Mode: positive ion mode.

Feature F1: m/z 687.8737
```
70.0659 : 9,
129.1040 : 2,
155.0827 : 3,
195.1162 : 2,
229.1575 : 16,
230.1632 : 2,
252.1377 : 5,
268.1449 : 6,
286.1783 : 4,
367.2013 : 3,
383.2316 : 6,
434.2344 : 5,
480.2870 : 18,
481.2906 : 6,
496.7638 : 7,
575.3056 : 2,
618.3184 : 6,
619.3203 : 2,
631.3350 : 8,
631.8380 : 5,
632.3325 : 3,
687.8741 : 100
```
Fragments with one fitting formula: 70.0659 C4H8N+. Possible markers: 70.0659 (proline immonium). RT = 3.5 min

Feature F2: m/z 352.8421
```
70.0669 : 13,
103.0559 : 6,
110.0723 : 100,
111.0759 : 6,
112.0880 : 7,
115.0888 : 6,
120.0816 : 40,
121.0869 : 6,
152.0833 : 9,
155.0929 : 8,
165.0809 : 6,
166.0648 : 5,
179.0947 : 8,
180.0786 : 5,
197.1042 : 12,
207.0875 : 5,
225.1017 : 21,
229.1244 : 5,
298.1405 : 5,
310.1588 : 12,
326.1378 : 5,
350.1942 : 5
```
Fragments with one fitting formula: 120.0816 C8H10N+. Possible markers: 120.0816 (phenylalanine immonium). RT = 3.5 min

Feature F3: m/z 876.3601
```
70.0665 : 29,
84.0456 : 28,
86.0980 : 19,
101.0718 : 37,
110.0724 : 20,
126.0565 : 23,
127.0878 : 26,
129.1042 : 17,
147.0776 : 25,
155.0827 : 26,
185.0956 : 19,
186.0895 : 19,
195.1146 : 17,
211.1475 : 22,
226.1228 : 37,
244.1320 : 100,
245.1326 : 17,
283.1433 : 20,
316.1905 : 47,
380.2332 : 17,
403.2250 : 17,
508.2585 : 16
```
Fragments with one fitting formula: 101.0718 C4H9N2O+. RT = 3.5 min

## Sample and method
Sample origin: Homo sapiens
Instrument: maXis
Sample metadata: material: saliva; treatment: after tooth brushing; extract: methanol; time: time point 9
Study: SEED - Saliva Metabolomics
Keywords: SEED, Saliva
Accession: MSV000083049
